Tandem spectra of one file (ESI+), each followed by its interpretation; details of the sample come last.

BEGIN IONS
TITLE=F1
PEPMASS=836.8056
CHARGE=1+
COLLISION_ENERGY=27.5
61.0036 14
69.0701 16 C5H9+
71.0858 100 C5H11+
81.0701 18 C6H9+
83.0854 18 C6H11+
85.1014 61 C6H13+
91.9509 70
95.0862 24 C7H11+
97.1016 35 C7H13+
127.8990 17
183.1342 19
191.8883 15
241.0928 17
311.3023 15
495.4424 22 C31H59O4+
537.5262 21 C35H69O3+
538.6910 21
549.4885 21
563.5434 24 C37H71O3+
END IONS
Tentative composition C53H106NO5+. Retention 21.6 min.

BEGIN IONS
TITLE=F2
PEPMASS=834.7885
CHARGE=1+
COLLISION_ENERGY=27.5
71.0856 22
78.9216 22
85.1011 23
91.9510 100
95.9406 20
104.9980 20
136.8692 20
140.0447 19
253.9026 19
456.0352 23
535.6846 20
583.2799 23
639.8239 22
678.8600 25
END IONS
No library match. No confident formula. Retention 21.4 min.

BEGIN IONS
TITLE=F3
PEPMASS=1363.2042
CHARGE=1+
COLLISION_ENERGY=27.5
95.0858 7 C7H11+
97.1016 5 C7H13+
109.1016 8 C8H13+
121.1015 4 C9H13+
123.1172 4 C9H15+
135.1172 12 C10H15+
147.1172 18 C11H15+
149.1330 7 C11H17+
161.1327 16 C12H17+
175.1487 9 C13H19+
179.1804 3
189.1645 4 C14H21+
203.1808 6 C15H23+
215.1793 6 C16H23+
217.1962 3
233.2276 4
243.2114 9 C18H27+
247.2424 4
259.2432 5 C19H31+
287.2731 6 C21H35+
369.3525 100 C27H45+
370.3555 35
END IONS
Likely the lipid CE 20:4 (C47H76O2, [2M+NH4]+). This ion alone may not settle the call. (p = 0.86). Retention 21.3 min.

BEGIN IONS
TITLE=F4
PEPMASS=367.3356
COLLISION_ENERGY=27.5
69.0702 7 C5H9+
81.0702 9 C6H9+
91.9472 9
91.9525 30
95.0861 7 C7H11+
97.1014 7 C7H13+
105.0706 9 C8H9+
107.0862 8 C8H11+
109.1017 10 C8H13+
133.1014 7 C10H13+
137.1332 9 C10H17+
145.1023 10 C11H13+
147.1173 18 C11H15+
159.1172 19 C12H15+
161.1334 10 C12H17+
185.1324 9 C14H17+
199.1487 10 C15H19+
213.1647 9 C16H21+
367.3372 100 C27H43+ (precursor)
END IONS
Ion formula C27H43+; adduct and structure open. Likely class: Steroids and steroid derivatives. (p = 0.99). Retention 21.6 min.

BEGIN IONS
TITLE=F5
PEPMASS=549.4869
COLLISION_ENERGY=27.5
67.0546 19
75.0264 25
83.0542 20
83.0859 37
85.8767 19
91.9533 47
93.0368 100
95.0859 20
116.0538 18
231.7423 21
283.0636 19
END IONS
Ion formula C35H65O4+; adduct and structure open. This scan alone may not settle the call. Some main peaks are unassigned, so the spectrum may be mixed. Retention 21.5 min.

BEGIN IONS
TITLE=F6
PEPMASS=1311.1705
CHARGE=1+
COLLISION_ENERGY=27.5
91.9518 13
95.0859 8 C7H11+
97.1019 4
109.1018 8 C8H13+
121.1019 6 C9H13+
123.1171 5 C9H15+
133.1018 4 C10H13+
135.1172 11 C10H15+
147.1171 14 C11H15+
149.1329 6 C11H17+
161.1331 17 C12H17+
175.1489 6 C13H19+
179.1797 3
189.1637 4 C14H21+
203.1790 4
229.1979 3
233.2271 4
243.2114 10 C18H27+
259.2435 3
287.2730 5 C21H35+
369.3524 100 C27H45+
424.1900 4
END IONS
Tentatively the lipid CE 18:3 (C45H74O2, [2M+NH4]+). This ion alone may not settle the call. (p = 0.52). Retention 21.2 min.

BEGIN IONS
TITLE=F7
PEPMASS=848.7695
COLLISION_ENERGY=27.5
68.0664 43
91.9538 80
97.1011 53 C7H13+
109.1016 61 C8H13+
193.0810 48
292.8214 52
355.7663 51
575.5006 100 C37H67O4+
577.5223 78 C37H69O4+
END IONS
Tentative composition C53H102NO6+. Retention 21.5 min.

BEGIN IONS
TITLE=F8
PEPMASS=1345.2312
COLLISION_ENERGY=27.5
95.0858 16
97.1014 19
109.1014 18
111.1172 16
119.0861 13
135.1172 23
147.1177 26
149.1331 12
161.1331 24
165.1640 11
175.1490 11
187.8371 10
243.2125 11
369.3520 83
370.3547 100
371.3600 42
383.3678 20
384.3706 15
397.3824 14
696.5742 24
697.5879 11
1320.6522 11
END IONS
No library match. No confident formula. Retention 21.7 min.

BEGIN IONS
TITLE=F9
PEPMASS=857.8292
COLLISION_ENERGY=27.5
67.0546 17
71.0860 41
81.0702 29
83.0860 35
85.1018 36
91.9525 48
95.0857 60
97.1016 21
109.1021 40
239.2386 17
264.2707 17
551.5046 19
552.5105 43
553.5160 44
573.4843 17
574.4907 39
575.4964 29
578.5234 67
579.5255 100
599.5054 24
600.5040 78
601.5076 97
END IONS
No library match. No confident formula. The spectrum may be mixed. Retention 21.1 min.

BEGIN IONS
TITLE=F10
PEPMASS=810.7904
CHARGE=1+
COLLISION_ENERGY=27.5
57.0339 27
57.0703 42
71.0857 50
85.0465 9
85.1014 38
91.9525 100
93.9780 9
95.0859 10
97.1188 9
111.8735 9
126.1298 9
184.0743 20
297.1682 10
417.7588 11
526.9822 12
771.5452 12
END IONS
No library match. No confident formula. Retention 21.7 min.

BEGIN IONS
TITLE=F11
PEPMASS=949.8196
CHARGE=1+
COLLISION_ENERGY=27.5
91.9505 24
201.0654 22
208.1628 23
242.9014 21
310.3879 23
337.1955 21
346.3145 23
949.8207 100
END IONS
Ion formula C60H110NaO6+; adduct and structure open. This ion alone may not settle the call. Some main peaks are unassigned, so the spectrum may be mixed. Retention 21.6 min.

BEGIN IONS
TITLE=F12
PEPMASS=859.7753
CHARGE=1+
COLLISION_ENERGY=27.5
67.0546 30 C5H7+
71.0857 29 C5H11+
81.0698 26 C6H9+
83.0860 34 C6H11+
85.1014 24 C6H13+
91.9511 100
95.0857 32 C7H11+
97.1011 20 C7H13+
109.1017 50 C8H13+
265.2545 24 C18H33O+
603.5325 21 C39H71O4+
840.2645 21
END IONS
Ion formula C55H103O6+; adduct and structure open. Likely class: Glycerolipids. (p = 0.96). Retention 21.2 min.

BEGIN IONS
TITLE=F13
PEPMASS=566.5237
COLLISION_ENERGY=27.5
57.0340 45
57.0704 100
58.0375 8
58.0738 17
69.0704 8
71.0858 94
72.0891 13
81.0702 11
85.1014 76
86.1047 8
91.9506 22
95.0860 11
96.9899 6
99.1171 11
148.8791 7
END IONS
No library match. No confident formula. The spectrum may be mixed. Retention 21.3 min.

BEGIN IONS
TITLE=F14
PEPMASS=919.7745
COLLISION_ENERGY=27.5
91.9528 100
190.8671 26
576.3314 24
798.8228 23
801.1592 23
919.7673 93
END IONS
Tentative composition C58H104NaO6+. This ion alone may not settle the call. Some main peaks are unassigned, so the spectrum may be mixed. The spectrum may be mixed. Retention 21.1 min.

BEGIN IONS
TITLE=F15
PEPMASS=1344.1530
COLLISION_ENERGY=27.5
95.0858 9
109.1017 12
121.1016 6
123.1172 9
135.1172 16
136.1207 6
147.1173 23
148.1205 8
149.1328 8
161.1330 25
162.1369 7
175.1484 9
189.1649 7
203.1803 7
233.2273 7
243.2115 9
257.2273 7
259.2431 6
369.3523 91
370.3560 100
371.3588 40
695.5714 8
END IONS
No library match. No confident formula. The spectrum may be mixed. Retention 21.5 min.

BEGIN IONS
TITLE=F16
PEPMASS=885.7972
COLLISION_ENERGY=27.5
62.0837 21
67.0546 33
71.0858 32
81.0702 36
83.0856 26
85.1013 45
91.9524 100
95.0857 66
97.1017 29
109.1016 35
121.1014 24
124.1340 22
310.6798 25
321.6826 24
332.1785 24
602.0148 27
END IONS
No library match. No confident formula. Retention 21.2 min.

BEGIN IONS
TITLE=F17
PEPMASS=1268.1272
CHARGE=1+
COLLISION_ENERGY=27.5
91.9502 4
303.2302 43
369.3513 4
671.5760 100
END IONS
Ion formula C86H148NaO4+; adduct and structure open. This ion alone may not settle the call. Some main peaks are unassigned, so the spectrum may be mixed. Retention 21.6 min.

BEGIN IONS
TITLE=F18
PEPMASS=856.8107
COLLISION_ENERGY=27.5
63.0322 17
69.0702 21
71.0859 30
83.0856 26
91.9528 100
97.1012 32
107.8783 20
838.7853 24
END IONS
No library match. No confident formula. Retention 21.6 min.

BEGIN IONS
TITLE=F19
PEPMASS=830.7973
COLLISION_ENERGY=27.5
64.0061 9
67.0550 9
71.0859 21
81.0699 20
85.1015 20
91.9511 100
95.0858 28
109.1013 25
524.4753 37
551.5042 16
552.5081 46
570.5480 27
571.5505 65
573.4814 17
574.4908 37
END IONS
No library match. No confident formula. The spectrum may be mixed. Retention 21.2 min.

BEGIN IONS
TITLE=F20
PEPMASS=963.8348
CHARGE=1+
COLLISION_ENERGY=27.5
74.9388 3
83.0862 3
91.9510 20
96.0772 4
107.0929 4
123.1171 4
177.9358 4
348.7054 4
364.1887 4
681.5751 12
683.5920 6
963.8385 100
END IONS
Ion formula C61H112NaO6+; adduct and structure open. This ion alone may not settle the call. Retention 21.7 min.

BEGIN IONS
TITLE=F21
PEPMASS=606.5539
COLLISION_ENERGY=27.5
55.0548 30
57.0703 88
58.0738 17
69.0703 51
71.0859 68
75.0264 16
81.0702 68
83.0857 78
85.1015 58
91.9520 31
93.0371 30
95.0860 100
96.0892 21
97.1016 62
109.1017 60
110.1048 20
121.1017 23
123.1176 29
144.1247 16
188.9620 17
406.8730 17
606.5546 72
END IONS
Tentative composition C39H73O4+. Likely class: Glycerolipids. The selected precursor is its M+1 isotope peak. (p = 0.80). Retention 21.3 min.

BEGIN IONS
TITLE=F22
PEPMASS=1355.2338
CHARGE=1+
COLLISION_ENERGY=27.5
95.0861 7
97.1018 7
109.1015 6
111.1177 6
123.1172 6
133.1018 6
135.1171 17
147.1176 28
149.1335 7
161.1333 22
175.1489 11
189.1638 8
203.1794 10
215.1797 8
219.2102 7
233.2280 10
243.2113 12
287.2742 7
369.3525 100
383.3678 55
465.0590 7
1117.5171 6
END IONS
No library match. No confident formula. Retention 21.7 min.

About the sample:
MS platform: Thermo Q Exactive Orbitrap
Study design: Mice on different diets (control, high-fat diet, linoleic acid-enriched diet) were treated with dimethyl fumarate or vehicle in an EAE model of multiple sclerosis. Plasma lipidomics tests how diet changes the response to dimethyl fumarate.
Run type: pooled QC
Run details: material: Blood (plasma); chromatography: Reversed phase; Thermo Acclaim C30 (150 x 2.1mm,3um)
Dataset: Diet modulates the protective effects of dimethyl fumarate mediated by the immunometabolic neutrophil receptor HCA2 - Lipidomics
